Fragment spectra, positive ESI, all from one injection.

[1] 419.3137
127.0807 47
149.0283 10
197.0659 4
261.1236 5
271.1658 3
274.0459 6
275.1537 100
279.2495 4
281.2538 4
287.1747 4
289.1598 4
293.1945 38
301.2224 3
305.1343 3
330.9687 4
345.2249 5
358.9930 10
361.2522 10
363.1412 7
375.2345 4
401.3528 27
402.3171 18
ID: Ion formula probably C26H43O4+. This scan alone may not settle the call. Much of the strong signal is not assigned to this ion. RT 4590 s.

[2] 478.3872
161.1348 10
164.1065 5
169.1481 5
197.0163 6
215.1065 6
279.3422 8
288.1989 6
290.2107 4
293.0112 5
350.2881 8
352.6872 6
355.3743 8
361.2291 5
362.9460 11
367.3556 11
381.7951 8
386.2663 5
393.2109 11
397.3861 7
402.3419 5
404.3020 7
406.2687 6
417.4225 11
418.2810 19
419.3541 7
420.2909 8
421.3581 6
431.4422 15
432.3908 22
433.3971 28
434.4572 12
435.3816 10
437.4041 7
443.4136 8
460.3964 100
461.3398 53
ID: Ion formula probably C29H52NO4+. Much of the strong signal is not assigned to this ion. RT 4595 s.

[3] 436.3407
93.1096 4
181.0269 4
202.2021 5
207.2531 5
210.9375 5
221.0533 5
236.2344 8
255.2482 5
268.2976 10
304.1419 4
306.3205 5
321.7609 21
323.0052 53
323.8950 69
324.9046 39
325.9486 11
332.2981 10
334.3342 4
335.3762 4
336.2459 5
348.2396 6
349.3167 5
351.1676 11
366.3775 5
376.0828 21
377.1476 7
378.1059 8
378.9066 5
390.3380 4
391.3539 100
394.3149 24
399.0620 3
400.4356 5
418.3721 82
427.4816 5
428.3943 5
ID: Ion formula probably C26H46NO4+. This scan alone may not settle the call. Much of the strong signal is not assigned to this ion. RT 4601 s.

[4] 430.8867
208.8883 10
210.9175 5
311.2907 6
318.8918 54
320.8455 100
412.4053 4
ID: Reads as inorganic or metal-containing ion. RT 4604 s.

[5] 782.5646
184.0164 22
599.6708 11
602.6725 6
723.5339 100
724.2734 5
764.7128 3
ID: A weak lead: PC 34:1, C42H82NO8P, [M+Na]+. This scan alone may not settle the call. RT 4606 s.
Peaks: 723.5339 C42H76O7P+ (loss of H6NNaO)

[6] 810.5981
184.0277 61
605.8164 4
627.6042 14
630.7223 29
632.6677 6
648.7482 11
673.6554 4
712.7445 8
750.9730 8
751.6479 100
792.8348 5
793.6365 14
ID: Ion formula probably C46H85NO8P+. Much of the strong signal is not assigned to this ion. RT 4613 s.

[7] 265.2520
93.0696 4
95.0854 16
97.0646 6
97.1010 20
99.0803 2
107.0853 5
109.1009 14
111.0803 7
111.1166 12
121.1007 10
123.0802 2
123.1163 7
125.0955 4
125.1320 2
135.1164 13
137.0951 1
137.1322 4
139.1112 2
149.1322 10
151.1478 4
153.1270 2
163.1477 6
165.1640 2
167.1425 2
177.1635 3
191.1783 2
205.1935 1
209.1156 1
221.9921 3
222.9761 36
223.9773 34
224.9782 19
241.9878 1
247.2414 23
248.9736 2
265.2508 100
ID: Ion formula C18H33O+; adduct and structure open. Class: Fatty Acyls. RT 4613 s.
Peaks: 93.0696 C7H9+; 95.0854 C7H11+; 97.0646 C6H9O+; 97.1010 C7H13+; 99.0803 C6H11O+; 107.0853 C8H11+; 109.1009 C8H13+; 111.0803 C7H11O+; 111.1166 C8H15+; 121.1007 C9H13+; 123.0802 C8H11O+; 123.1163 C9H15+; 125.0955 C8H13O+; 125.1320 C9H17+; 135.1164 C10H15+; 137.1322 C10H17+; 139.1112 C9H15O+; 149.1322 C11H17+; 151.1478 C11H19+; 153.1270 C10H17O+; 163.1477 C12H19+; 165.1640 C12H21+; 167.1425 C11H19O+ (loss of C7H14); 177.1635 C13H21+ (loss of C5H12O); 191.1783 C14H23+ (loss of C4H10O); 247.2414 C18H31+ (loss of H2O); 265.2508 C18H33O+ precursor

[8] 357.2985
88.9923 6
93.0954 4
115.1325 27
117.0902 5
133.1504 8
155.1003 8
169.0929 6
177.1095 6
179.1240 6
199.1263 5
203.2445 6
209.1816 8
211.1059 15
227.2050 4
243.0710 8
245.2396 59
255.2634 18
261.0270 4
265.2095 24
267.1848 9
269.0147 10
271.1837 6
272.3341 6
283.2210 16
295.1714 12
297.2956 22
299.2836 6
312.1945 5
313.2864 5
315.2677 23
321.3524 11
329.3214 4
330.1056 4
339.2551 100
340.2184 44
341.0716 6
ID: Ion formula C21H41O4+; adduct and structure open. This scan alone may not settle the call. Much of the strong signal is not assigned to this ion. RT 4623 s.

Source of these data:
Source: Mus musculus
MS platform: LTQ Orbitrap Velos
Time: 2 days
Method: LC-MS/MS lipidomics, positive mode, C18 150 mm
Material: brain cortex
Extract: MPLEx chloroform/methanol, lipid phase
Treatment: wild-type West Nile virus
Strain: C57BL/6J
Data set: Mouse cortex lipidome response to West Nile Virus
